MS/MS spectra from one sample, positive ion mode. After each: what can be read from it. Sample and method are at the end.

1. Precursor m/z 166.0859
++++ [>50%]: 120.0803 [C8H10N+ (CH2O2 lost)]
+++ [20-50%]: 84.9596
++ [5-20%]: 166.0880, 143.9915, 144.0645, 120.9761, 163.0510, 149.0599 [C9H9O2+ (NH3 lost)]
+ [<5%]: 152.9716
Annotation: Tentatively Phenylalanine, NC(Cc1ccccc1)C(=O)O (C9H11NO2, [M+H]+). A better scan would help confirm this. RT = 0.7 min.
Candidates for C9H11NO2 [M+H]+, with the chance of each: Phenylalanine, NC(Cc1ccccc1)C(=O)O (69%); none of these (31%)

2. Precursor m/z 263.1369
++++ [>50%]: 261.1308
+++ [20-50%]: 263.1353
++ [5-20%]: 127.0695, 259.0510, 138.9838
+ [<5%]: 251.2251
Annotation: Tentative composition C12H20N2NaO3+. This ion alone may not settle the call. RT = 1.9 min

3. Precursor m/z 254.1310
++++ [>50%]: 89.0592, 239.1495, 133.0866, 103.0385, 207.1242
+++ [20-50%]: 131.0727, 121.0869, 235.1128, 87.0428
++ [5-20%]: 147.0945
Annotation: Likely magnesium adduct ion: MgC8H21N3O3Na+. RT = 1.9 min

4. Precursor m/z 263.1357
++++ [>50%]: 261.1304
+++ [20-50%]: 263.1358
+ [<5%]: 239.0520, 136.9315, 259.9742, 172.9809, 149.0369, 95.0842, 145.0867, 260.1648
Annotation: Tentative composition C12H20N2NaO3+. This ion alone may not settle the call. RT = 1.9 min

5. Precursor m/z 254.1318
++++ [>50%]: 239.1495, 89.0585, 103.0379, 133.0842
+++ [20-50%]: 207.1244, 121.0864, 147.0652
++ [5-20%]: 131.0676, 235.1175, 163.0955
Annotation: Likely magnesium adduct ion: MgC8H21N3O3Na+. RT = 1.9 min

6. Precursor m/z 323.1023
++++ [>50%]: 277.0964 [C17H13N2O2+ (CH2O2 lost)]
+++ [20-50%]: 251.0806 [C15H11N2O2+ (C3H4O2 lost)]
++ [5-20%]: 295.1102, 278.0924, 252.0840, 323.1040 [C18H15N2O4+ (precursor)], 163.0258, 207.0583, 148.9757, 105.0702 [C8H9+]
Annotation: Likely formula C18H14N2O4 ([M+H]+, ion C18H15N2O4+). A better scan would help confirm this. RT = 1.9 min

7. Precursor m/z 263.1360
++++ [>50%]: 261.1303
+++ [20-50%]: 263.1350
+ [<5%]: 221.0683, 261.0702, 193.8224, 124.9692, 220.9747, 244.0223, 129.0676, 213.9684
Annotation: Tentative composition C12H20N2NaO3+. This ion alone may not settle the call. RT = 1.9 min

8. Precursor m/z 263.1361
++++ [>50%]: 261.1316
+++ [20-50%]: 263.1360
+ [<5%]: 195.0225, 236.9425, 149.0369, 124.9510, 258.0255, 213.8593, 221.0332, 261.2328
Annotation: Tentative composition C12H20N2NaO3+. This ion alone may not settle the call. RT = 2.0 min

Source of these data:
Organism: Homo sapiens
Mass spectrometer: maXis
Study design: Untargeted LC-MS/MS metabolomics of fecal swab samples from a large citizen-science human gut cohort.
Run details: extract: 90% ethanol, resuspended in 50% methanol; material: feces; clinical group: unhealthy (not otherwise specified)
Title: AmericanGut3K dataset
Keywords: Fecal
